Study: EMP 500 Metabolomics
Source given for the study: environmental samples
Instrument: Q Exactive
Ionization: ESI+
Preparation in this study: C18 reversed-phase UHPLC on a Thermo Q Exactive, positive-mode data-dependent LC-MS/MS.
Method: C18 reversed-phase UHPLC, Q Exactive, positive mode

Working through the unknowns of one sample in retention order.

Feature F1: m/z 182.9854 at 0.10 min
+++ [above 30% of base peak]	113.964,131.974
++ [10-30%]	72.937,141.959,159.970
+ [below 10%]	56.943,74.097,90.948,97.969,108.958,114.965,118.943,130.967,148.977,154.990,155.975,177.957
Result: Reads as inorganic or metal-containing ion. Confidence 0.80.

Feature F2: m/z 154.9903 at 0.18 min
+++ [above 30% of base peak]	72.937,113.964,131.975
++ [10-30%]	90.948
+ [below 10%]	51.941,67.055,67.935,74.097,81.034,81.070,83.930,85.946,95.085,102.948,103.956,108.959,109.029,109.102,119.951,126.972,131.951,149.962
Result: Reads as inorganic or metal-containing ion. Confidence 0.80.

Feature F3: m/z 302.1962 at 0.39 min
+++ [above 30% of base peak]	102.092 [C5H12NO+],202.108 [C9H16NO4+],302.196 [precursor]
++ [10-30%]	123.117 [C9H15+],162.076 [C6H12NO4+],274.906
+ [below 10%]	56.965,62.061 [C2H8NO+],81.070 [C6H9+],84.081,84.960,85.065,103.095,128.107,145.050 [C6H9O4+],184.170,189.008,206.968,207.018,246.133,256.898,292.917
Result: [M+H]+ of C15H27NO5; a weak lead is CC1(C)CC(OC(=O)CCC(=O)O)CC(C)(C)N1CCO or something close to it. Confidence 0.50.
Possible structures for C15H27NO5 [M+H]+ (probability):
- CC1(C)CC(O)CC(C)(C)N1CCOC(=O)CCC(=O)O (0.30)
- CC1(C)CC(OC(=O)CCC(=O)O)CC(C)(C)N1CCO (0.30)
- something else (0.40)

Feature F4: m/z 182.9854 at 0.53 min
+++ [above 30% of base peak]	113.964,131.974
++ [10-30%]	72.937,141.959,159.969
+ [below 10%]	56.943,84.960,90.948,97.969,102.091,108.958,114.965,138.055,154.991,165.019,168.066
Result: Reads as inorganic or metal-containing ion. Confidence 0.80.

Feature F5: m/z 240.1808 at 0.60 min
+++ [above 30% of base peak]	89.060 [C4H9O2+],133.086,195.123 [C8H19O5+ (loss of C2H7N)]
++ [10-30%]	84.960,113.964,222.113
+ [below 10%]	50.951,73.029,90.063,104.136,107.070 [C4H11O3+ from *OCCOCCO],151.097 [C6H15O4+ from *OCCOCCOCCO],177.112 [C8H17O4+ (loss of C2H9NO)],178.951,188.808,194.081,196.126,199.028,208.061,217.039,222.077,226.072
Result: [M+NH4]+ of C10H22O5, probably 3,6,9,12-Tetraoxatetradecan-1-ol, CCOCCOCCOCCOCCO. Likely class: Organooxygen compounds. Confidence 0.71.
Possible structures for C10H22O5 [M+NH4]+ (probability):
- 3,6,9,12-Tetraoxatetradecan-1-ol, CCOCCOCCOCCOCCO (0.71)
- something else (0.29)

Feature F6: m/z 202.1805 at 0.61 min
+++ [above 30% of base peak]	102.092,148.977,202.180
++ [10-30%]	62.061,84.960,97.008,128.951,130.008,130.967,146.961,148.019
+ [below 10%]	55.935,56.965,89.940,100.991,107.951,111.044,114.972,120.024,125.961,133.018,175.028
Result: Tentative composition C11H24NO2+.

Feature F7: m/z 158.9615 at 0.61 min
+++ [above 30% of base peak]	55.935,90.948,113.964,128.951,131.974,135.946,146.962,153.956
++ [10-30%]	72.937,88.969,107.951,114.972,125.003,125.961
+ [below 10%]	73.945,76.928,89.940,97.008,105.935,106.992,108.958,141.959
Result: Reads as inorganic or metal-containing ion. Confidence 0.80.

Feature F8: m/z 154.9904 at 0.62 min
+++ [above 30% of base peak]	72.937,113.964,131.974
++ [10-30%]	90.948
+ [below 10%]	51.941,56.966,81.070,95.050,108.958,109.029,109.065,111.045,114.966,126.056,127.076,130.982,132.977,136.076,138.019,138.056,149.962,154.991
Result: Reads as inorganic or metal-containing ion. Confidence 0.80.

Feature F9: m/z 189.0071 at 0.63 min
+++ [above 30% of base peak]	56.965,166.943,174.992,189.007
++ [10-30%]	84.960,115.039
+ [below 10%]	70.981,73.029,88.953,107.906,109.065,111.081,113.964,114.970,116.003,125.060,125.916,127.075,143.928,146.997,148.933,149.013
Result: Precursor loses C2H2O to 146.997, C5H8O4 to 56.965. By mass alone: 73.029 C3H5O2+.

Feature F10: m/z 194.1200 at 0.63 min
+++ [above 30% of base peak]	135.044 [C8H7O2+ (loss of C3H9N)],194.118 [precursor]
++ [10-30%]	58.066 [C3H8N+]
+ [below 10%]	59.073,84.960,89.060,107.049 [C7H7O+ (loss of C4H9NO)],133.086,136.048,141.971,142.979,148.112 [C10H14N+ (loss of CH2O2)],151.035,169.046,170.973,176.071,176.107 [C11H14NO+ (loss of H2O)],177.018
Result: C11H16NO2+; most likely C11H15NO2 as [M+H]+. No structure assigned. Confidence 0.83.
Possible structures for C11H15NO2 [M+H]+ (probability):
- Butyl 4-aminobenzoate, CCCCOC(=O)c1ccc(N)cc1 (0.20)
- pentyl pyridine-4-carboxylate, CCCCCOC(=O)c1ccncc1 (0.04)
- something else (0.76)

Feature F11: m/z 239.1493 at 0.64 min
+++ [above 30% of base peak]	89.060 [C4H9O2+],133.086 [C6H13O3+]
++ [10-30%]	84.960,195.123 [C8H19O5+ (loss of C2H4O)]
+ [below 10%]	73.029 [C3H5O2+],107.070,113.964,131.975,199.027,202.204,206.080,222.113,234.962,239.148 [precursor]
Result: Likely pentaethylene glycol, OCCOCCOCCOCCOCCO or a close isomer (C10H22O6, [M+H]+). Likely class: Organooxygen compounds. Confidence 0.81.
Possible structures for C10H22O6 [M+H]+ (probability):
- pentaethylene glycol, OCCOCCOCCOCCOCCO (0.43)
- something else (0.57)

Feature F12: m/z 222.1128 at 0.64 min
+++ [above 30% of base peak]	222.113 [precursor]
++ [10-30%]	84.960
+ [below 10%]	55.935,56.965,58.066 [C3H8N+],73.029 [C3H5O2+],89.060,90.948,115.039 [C5H7O3+],119.049 [C8H7O+],149.023 [C8H5O3+ (loss of C4H11N)],162.092 [C10H12NO+ (loss of C2H4O2)],176.107 [C11H14NO+ (loss of CH2O2)],178.050 [C9H8NO3+ (loss of C3H8)],178.123 [C11H16NO+ (loss of CO2)],194.905,195.027,199.997,204.066,204.102 [C12H14NO2+ (loss of H2O)]
Result: Tentative composition C12H16NO3+. Confidence 0.84.

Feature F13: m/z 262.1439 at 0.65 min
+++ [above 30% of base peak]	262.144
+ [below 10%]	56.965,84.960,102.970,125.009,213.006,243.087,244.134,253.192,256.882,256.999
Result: Tentative composition C15H20NO3+.

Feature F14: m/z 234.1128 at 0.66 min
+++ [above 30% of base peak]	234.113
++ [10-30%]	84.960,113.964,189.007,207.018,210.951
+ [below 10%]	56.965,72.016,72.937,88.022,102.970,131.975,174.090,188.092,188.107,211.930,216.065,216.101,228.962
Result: Tentative composition C13H16NO3+. This spectrum alone may not be enough to confirm it.

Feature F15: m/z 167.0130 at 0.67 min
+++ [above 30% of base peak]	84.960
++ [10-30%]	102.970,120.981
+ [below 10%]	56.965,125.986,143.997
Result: Likely calcium adduct ion: CaC5H7N2O2+. Confidence 0.89.

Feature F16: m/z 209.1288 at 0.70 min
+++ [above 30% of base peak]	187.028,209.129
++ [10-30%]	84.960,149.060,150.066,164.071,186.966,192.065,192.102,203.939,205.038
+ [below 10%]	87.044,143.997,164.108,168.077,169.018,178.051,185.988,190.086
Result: Tentative composition C11H17N2O2+. This scan alone may not settle the call.

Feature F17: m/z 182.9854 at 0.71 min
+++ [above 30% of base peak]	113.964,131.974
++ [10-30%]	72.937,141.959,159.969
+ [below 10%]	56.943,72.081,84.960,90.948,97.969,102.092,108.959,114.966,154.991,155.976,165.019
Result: Reads as inorganic or metal-containing ion. Confidence 0.80.

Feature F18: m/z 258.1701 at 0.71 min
+++ [above 30% of base peak]	58.066 [C3H8N+],240.102,258.171 [precursor]
++ [10-30%]	123.117 [C9H15+],189.008,207.018
+ [below 10%]	59.074,81.070 [C6H9+],84.081 [C5H10N+],84.960,112.921,140.143 [C9H18N+],182.973,240.124,241.107,242.214
Result: C13H24NO4+; most likely C13H23NO4 as [M+H]+. No structure assigned. Confidence 0.90.
Possible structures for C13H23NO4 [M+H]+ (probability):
- 4-oxo-4-(2,2,6,6-tetramethylpiperidin-4-yl)oxybutanoic acid, CC1(C)CC(OC(=O)CCC(=O)O)CC(C)(C)N1 (0.37)
- COC(=O)CC(=O)OC1CC(C)(C)NC(C)(C)C1 (0.18)
- something else (0.45)

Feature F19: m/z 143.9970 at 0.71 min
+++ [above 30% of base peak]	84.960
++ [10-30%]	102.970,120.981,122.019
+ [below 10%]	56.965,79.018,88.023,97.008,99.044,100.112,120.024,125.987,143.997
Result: Reads as inorganic or metal-containing ion. Confidence 0.80.

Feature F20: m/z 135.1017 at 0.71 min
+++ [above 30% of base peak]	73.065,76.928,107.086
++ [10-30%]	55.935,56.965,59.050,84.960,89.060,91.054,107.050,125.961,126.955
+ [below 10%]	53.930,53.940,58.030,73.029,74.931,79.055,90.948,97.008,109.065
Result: Tentatively 2-(2-Ethoxyethoxy)ethanol, CCOCCOCCO (C6H14O3, [M+H]+). Much of the strong signal is not assigned to this ion.

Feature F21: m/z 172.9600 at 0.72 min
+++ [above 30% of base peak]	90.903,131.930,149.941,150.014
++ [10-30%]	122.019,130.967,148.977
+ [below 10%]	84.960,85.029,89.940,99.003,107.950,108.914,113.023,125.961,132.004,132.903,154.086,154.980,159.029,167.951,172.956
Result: Reads as inorganic or metal-containing ion. Confidence 0.80.

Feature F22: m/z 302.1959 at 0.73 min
+++ [above 30% of base peak]	102.091 [C5H12NO+],302.196 [precursor]
++ [10-30%]	123.117 [C9H15+]
+ [below 10%]	62.061 [C2H8NO+],81.070 [C6H9+],84.081,95.086,103.095,128.107,184.170
Result: Tentatively CC1(C)CC(OC(=O)CCC(=O)O)CC(C)(C)N1CCO (C15H27NO5, [M+H]+). Confidence 0.66.
Possible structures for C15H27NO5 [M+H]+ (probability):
- CC1(C)CC(OC(=O)CCC(=O)O)CC(C)(C)N1CCO (0.66)
- CC1(C)CC(O)CC(C)(C)N1CCOC(=O)CCC(=O)O (0.05)
- CCON1C(C)(C)CC(OC(=O)CCC(=O)O)CC1(C)C (0.04)
- CC(O)N1C(C)(C)CC(OC(=O)CCC(=O)O)CC1(C)C (0.03)
- something else (0.22)
